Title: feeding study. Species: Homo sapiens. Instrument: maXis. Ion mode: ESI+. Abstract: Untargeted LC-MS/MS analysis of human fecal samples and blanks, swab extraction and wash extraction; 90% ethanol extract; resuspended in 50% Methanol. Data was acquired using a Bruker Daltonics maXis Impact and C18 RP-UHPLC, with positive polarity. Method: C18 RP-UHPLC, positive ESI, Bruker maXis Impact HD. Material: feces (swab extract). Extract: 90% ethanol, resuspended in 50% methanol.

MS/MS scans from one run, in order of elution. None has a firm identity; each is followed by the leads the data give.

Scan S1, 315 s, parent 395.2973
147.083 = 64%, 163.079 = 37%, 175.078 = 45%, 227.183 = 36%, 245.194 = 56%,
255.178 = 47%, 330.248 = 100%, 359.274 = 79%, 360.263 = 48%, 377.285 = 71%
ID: Neutral losses: H2O to 377.285, 2 H2O to 359.274.

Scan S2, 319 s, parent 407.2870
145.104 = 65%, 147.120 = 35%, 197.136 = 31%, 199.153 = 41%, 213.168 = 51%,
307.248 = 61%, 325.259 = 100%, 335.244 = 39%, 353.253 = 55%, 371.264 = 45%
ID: Neutral losses: 2 H2O to 371.264, 3 H2O to 353.253.

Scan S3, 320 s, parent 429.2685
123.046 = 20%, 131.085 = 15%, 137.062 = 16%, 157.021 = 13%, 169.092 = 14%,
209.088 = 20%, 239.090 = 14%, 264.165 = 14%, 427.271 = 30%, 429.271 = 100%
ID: No annotation.

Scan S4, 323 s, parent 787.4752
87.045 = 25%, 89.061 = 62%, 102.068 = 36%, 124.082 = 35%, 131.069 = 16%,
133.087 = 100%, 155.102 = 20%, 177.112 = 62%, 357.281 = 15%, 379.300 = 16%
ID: By mass alone: 89.061 C4H9O2+, 87.045 C4H7O2+. Possible markers: 89.061 (polyethylene glycol unit).

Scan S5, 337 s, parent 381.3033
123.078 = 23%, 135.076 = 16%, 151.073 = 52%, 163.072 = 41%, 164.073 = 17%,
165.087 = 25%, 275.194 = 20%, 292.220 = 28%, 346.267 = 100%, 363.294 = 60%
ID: Neutral losses: H2O to 363.294, H2O + NH3 to 346.267.

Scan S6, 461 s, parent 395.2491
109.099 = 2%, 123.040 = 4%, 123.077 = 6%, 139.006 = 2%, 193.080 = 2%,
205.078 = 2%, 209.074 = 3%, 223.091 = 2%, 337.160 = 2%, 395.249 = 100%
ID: Unknown.
